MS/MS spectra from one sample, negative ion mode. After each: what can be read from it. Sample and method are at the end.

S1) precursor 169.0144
125.0246 100 C6H5O3- (CO2 lost)
159.0292 16
169.0146 94 C7H5O5- precursor
Annotation: Ion C7H5O5-, likely [M-H]- of C7H6O5; structure open. This scan alone may not settle the call. Estimated probability 0.85. Elutes at 49 s. Collision energy 30.
Candidates for C7H6O5 [M-H]-, with the chance of each: Phloroglucinol carboxylic acid, O=C(O)c1c(O)cc(O)cc1O (30%); Gallic acid, O=C(O)c1cc(O)c(O)c(O)c1 (8%); not listed (62%)

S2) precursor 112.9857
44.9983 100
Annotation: Tentative composition C2F3O2-. Some main peaks are unassigned, so the spectrum may be mixed. Elutes at 50 s. Collision energy 30.

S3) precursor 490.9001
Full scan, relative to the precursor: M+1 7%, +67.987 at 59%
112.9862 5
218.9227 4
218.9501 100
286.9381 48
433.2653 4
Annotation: Likely inorganic or metal-containing ion. Estimated probability 0.80. Elutes at 51 s. Collision energy 30.

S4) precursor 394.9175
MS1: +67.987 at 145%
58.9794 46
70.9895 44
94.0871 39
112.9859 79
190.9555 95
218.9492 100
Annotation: Likely inorganic or metal-containing ion. Estimated probability 0.80. Elutes at 53 s. Collision energy 30.

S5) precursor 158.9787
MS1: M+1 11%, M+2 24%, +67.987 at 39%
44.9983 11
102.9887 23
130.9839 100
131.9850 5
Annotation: Probably not a sample metabolite as such: magnesium adduct ion, MgC3H3O6-. Estimated probability 0.86. Elutes at 53 s. Collision energy 30.

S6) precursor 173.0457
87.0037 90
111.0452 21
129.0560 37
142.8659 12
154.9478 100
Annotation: Ion C7H9O5-, likely [M-H]- of C7H10O5; structure open. Some main peaks are unassigned, so the spectrum may be mixed. The spectrum may be mixed. Elutes at 54 s. Collision energy 30.

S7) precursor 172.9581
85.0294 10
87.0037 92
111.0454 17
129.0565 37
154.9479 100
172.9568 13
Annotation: Tentative composition C2H5O5S2-. Another ion of the same compound would help confirm this. Some main peaks are unassigned, so the spectrum may be mixed. The spectrum may be mixed. Elutes at 54 s. Collision energy 30.

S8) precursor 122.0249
88.0680 12
94.0299 23 C5H4NO- (CO lost)
122.0247 100 C6H4NO2- precursor
Annotation: Ion C6H4NO2-, likely [M-H]- of C6H5NO2; structure open. This scan alone may not settle the call. Estimated probability 0.74. Elutes at 54 s. Collision energy 30.
Candidates for C6H5NO2 [M-H]-, with the chance of each: 5-iminocyclohex-3-ene-1,2-dione, N=C1C=CC(=O)C(=O)C1 (14%); 5-hydroxypyridine-2-carbaldehyde, O=Cc1ccc(O)cn1 (4%); not listed (82%)

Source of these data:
Mass spectrometer: Thermo Orbitrap Exploris 120
Study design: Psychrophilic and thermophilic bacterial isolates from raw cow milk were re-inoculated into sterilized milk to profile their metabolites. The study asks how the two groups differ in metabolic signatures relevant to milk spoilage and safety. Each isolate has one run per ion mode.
Group: thermophile
Material: sterilized milk culture
Strain: isolate ER1
Treatment: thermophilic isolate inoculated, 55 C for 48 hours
Method: negative ion mode
Project: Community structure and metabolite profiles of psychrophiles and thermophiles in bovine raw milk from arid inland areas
